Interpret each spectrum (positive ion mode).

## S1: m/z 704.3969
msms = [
    (107.087, 0.08, "C8H11+"),
    (115.054, 0.07, "C9H7+"),
    (120.078, 0.08),
    (125.069, 0.07),
    (143.119, 0.09, "C7H15N2O+"),
    (184.113, 0.08),
    (205.097, 0.10, "C11H13N2O2+"),
    (221.130, 0.15, "C17H17+"),
    (231.116, 0.07, "C18H15+"),
    (232.889, 0.07),
    (249.203, 0.08),
    (256.214, 0.09),
    (268.163, 0.10),
    (270.127, 0.09),
    (284.211, 0.07, "C18H26N3+"),
    (290.019, 0.07),
    (306.147, 0.07),
    (324.190, 0.09),
    (365.230, 0.09),
    (389.211, 0.07),
    (391.158, 0.09),
    (391.230, 0.08),
    (419.230, 0.14),
    (425.846, 0.07),
    (456.251, 0.07),
    (457.254, 0.07),
    (460.228, 0.11),
    (472.251, 0.11),
    (478.234, 0.08),
    (502.303, 0.08),
    (511.284, 0.07),
    (591.291, 0.08, "C31H39N6O6+"),
    (669.364, 0.09, "C34H49N6O8+"),
    (686.383, 0.24, "C34H52N7O8+"),
    (687.386, 0.08),
    (704.394, 1.00, "precursor")
]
Ion C34H54N7O9+, likely [M+H]+ of C34H53N7O9; structure open. Likely class: Carboxylic acids and derivatives. This scan alone may not settle the call. Observed at 4.5 min.

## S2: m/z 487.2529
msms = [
    (85.017, 0.10),
    (85.065, 0.14, "C5H9O+"),
    (99.040, 0.11),
    (105.016, 0.09),
    (121.100, 0.15, "C9H13+"),
    (127.037, 0.16, "C6H7O3+"),
    (135.118, 0.11),
    (147.053, 0.11),
    (159.029, 0.15, "C6H7O5+"),
    (167.113, 0.11),
    (177.065, 0.11),
    (179.137, 0.11),
    (187.151, 0.11),
    (203.179, 0.32, "C15H23+"),
    (213.055, 0.25, "C13H9O3+"),
    (221.190, 0.79, "C15H25O+"),
    (222.195, 0.39),
    (231.048, 0.28, "C9H11O7+"),
    (237.200, 0.10),
    (239.197, 1.00, "C15H27O2+"),
    (240.206, 0.16),
    (249.128, 0.11, "C18H17O+"),
    (263.187, 0.11),
    (281.171, 0.09),
    (287.203, 0.10),
    (323.025, 0.09),
    (329.067, 0.12),
    (330.220, 0.15),
    (365.193, 0.12, "C20H29O6+"),
    (379.121, 0.12),
    (396.869, 0.11),
    (441.491, 0.09),
    (448.177, 0.11),
    (450.494, 0.09),
    (484.188, 0.09),
    (487.254, 0.94, "precursor")
]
Tentative composition C24H39O10+. Observed at 4.6 min.

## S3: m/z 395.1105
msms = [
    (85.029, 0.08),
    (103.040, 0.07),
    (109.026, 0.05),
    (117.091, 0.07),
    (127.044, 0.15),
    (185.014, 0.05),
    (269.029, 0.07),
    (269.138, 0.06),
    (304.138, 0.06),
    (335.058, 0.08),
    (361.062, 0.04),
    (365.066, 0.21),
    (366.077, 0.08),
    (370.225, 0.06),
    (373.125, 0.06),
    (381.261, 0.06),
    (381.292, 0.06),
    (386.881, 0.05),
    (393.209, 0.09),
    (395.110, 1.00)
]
Tentative composition C20H20NaO7+. This scan alone may not settle the call. Observed at 4.5 min.

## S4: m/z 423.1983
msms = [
    (90.967, 0.08),
    (223.094, 1.00),
    (224.096, 0.25),
    (225.090, 0.05, "C15H13O2+"),
    (277.145, 0.07),
    (312.199, 0.04),
    (326.916, 0.06),
    (364.157, 0.11),
    (412.184, 0.07),
    (421.196, 0.05)
]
Ion C20H32NaO8+, likely [2M+Na]+ of C10H16O4; structure open. This ion alone may not settle the call. Observed at 4.6 min.

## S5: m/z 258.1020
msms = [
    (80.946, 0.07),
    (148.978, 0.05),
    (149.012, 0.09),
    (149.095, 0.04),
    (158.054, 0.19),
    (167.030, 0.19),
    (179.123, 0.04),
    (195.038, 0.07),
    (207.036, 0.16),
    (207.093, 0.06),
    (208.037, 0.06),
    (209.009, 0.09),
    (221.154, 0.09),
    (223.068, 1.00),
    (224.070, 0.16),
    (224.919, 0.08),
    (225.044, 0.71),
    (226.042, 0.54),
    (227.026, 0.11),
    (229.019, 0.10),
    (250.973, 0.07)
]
Likely siloxane background ion. Observed at 4.8 min.

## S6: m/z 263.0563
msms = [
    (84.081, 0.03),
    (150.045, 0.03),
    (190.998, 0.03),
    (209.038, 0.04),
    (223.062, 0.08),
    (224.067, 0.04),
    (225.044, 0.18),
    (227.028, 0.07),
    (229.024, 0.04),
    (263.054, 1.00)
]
Likely siloxane background ion. This scan alone may not settle the call. Observed at 4.7 min.

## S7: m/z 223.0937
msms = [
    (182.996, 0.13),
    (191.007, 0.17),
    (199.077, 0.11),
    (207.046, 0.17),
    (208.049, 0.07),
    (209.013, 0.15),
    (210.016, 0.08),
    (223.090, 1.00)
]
Likely siloxane background ion. This scan alone may not settle the call. Observed at 4.7 min.

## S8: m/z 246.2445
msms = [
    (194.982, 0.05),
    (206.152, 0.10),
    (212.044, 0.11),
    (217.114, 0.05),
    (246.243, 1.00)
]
Tentative composition C14H32NO2+. This scan alone may not settle the call. Observed at 4.2 min.

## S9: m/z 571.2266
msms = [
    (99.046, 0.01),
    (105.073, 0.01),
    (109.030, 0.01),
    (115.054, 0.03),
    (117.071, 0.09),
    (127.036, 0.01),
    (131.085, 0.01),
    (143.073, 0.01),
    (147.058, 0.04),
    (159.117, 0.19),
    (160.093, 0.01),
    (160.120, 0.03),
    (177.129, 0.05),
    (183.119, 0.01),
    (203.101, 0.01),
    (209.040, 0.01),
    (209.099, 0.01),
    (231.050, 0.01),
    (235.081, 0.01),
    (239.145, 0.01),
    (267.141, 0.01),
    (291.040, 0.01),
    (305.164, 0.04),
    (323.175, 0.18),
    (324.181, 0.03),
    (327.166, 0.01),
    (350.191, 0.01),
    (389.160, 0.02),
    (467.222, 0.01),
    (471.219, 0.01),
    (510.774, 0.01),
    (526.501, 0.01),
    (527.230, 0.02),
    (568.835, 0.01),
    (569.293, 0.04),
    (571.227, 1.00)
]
Fragments with one fitting formula: 159.117 C12H15+, 131.085 C10H11+. Observed at 4.6 min.

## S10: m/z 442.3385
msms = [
    (115.070, 0.07),
    (117.095, 0.30),
    (135.104, 0.13),
    (175.133, 0.34, "C9H19O3+"),
    (176.139, 0.04),
    (199.069, 0.05),
    (204.959, 0.07),
    (211.065, 0.05),
    (231.052, 0.07),
    (233.168, 0.07),
    (252.050, 0.06),
    (309.226, 0.04),
    (316.930, 0.05),
    (343.142, 0.03),
    (349.257, 0.05, "C18H37O6+"),
    (353.971, 0.03),
    (367.272, 0.05),
    (401.947, 0.04),
    (421.838, 0.04),
    (425.313, 1.00, "C21H45O8+"),
    (426.309, 0.29),
    (440.220, 0.08),
    (442.338, 0.24, "precursor")
]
Tentatively PPG (7), CC(O)COC(C)COC(C)COC(C)COC(C)COC(C)COC(C)CO or a related isomer (C21H44O8, [M+NH4]+). Likely class: Organooxygen compounds. Observed at 4.3 min.
Chance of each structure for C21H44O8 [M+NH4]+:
0.22 PPG (7), CC(O)COC(C)COC(C)COC(C)COC(C)COC(C)COC(C)CO
0.10 OCCCOCCCOCCCOCCCOCCCOCCCOCCCO
0.05 CC(O)COCC(C)OCC(C)OCC(C)OCC(C)OCC(C)OCC(C)O
0.63 none of these

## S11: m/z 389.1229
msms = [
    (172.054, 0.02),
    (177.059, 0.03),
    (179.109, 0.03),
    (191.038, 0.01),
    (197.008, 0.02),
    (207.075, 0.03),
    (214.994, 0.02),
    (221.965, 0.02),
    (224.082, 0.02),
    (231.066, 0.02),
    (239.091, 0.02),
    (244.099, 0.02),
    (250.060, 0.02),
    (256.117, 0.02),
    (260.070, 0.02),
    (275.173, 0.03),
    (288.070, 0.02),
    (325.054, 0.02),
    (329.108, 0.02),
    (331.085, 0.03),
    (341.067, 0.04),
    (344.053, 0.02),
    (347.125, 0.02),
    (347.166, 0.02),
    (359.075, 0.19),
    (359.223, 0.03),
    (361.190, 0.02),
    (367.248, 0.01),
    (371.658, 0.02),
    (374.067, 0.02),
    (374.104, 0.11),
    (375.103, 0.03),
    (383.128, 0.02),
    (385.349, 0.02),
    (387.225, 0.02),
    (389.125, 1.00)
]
Ion C20H21O8+, likely [M+H]+ of C20H20O8; structure open. Observed at 4.4 min.

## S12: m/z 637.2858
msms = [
    (119.052, 0.08),
    (143.083, 0.08),
    (147.045, 0.10, "C9H7O2+"),
    (151.147, 0.07, "C11H19+"),
    (161.060, 0.12, "C10H9O2+"),
    (176.080, 0.07),
    (177.054, 0.15, "C10H9O3+"),
    (178.167, 0.09),
    (181.123, 0.08, "C11H17O2+"),
    (187.111, 0.07, "C13H15O+"),
    (189.081, 0.08),
    (219.139, 0.08, "C14H19O2+"),
    (262.167, 0.06),
    (265.159, 0.06, "C19H21O+"),
    (272.113, 0.06),
    (275.094, 0.07, "C8H19O10+"),
    (278.158, 0.07),
    (287.059, 0.07, "C8H15O11+"),
    (291.064, 0.11, "C18H11O4+"),
    (309.153, 0.11, "C13H25O8+"),
    (324.162, 0.06),
    (342.146, 0.06),
    (371.217, 0.06, "C23H31O4+"),
    (395.223, 0.07),
    (397.193, 0.13),
    (413.226, 0.11),
    (415.213, 0.38),
    (416.219, 0.16),
    (469.104, 0.08),
    (475.142, 0.07, "C20H27O13+"),
    (475.234, 1.00, "C26H35O8+"),
    (475.297, 0.07),
    (476.233, 0.13),
    (562.537, 0.08),
    (589.171, 0.09),
    (618.193, 0.07)
]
Ion C32H45O13+, likely [M+H]+ of C32H44O13; structure open. This scan alone may not settle the call. Observed at 4.3 min.

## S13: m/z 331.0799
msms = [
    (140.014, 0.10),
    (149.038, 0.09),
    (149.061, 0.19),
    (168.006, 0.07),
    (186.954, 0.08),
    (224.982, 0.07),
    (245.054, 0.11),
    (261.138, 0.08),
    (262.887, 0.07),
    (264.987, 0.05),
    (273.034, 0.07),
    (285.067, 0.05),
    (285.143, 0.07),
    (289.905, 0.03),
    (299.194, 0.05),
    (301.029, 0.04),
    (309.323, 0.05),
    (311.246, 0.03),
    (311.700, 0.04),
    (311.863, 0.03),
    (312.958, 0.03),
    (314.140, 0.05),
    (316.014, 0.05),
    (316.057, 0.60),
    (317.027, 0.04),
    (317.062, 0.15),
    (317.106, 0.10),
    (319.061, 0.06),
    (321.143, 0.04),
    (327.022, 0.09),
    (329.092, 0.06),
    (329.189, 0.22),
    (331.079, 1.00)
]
Tentative composition C17H15O7+. Observed at 4.2 min.

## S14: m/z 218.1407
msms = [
    (81.069, 0.12, "C6H9+"),
    (108.985, 0.04),
    (109.065, 0.12, "C7H9O+"),
    (127.071, 0.07),
    (137.059, 0.05, "C8H9O2+"),
    (141.092, 0.42, "C8H13O2+"),
    (169.086, 1.00, "C9H13O3+"),
    (170.086, 0.11),
    (171.093, 0.05),
    (173.105, 0.06),
    (187.072, 0.05),
    (187.102, 0.38),
    (189.097, 0.07),
    (192.996, 0.03),
    (201.115, 0.35),
    (213.080, 0.04)
]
Tentative composition C10H20NO4+. This ion alone may not settle the call. Observed at 4.5 min.

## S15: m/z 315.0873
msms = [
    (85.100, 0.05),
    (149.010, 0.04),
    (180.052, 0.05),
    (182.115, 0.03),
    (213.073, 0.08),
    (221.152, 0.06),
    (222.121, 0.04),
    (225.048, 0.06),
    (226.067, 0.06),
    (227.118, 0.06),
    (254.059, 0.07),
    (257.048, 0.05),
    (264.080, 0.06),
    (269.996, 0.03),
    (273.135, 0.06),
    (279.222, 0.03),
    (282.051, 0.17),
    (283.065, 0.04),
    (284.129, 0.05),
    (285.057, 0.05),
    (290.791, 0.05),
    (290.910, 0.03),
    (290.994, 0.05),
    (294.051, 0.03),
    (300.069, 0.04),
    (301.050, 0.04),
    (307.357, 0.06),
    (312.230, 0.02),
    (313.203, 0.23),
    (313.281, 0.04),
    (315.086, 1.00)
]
Composition C17H15O6+; not identified further. This scan alone may not settle the call. Observed at 4.7 min.

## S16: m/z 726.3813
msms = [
    (139.070, 0.09),
    (146.044, 0.08),
    (151.076, 0.08, "C9H11O2+"),
    (159.117, 0.10, "C12H15+"),
    (173.114, 0.12),
    (175.111, 0.08, "C12H15O+"),
    (186.020, 0.08),
    (198.897, 0.11),
    (214.160, 0.08, "C15H20N+"),
    (229.140, 0.37),
    (257.193, 0.08, "C10H26N4NaO2+"),
    (307.162, 0.09),
    (349.237, 0.25),
    (349.795, 0.11),
    (350.249, 0.11),
    (367.262, 0.10),
    (383.239, 0.11),
    (395.117, 0.09),
    (411.130, 0.11),
    (437.186, 0.12),
    (454.256, 0.08),
    (478.260, 0.08),
    (497.226, 0.10),
    (525.283, 0.09),
    (527.270, 0.08),
    (529.317, 0.11),
    (545.292, 0.11),
    (638.324, 0.10),
    (664.349, 0.10),
    (681.388, 0.12),
    (682.357, 0.09),
    (682.428, 0.08),
    (684.355, 0.08, "C33H51N5NaO9+"),
    (699.388, 0.09),
    (703.202, 0.08),
    (726.373, 1.00, "precursor")
]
Ion C34H53N7NaO9+, likely [M+Na]+ of C34H53N7O9; structure open. This scan alone may not settle the call. Observed at 4.5 min.

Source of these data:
Species: Citrus sinensis
Instrument: maXis 4G
Study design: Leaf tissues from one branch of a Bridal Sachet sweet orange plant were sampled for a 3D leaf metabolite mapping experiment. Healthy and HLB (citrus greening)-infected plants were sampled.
This injection: extract: ethanol (100%); material: leaf
Title: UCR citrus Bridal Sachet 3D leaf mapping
Tags: citrus, orange, HLB, greening, leaf
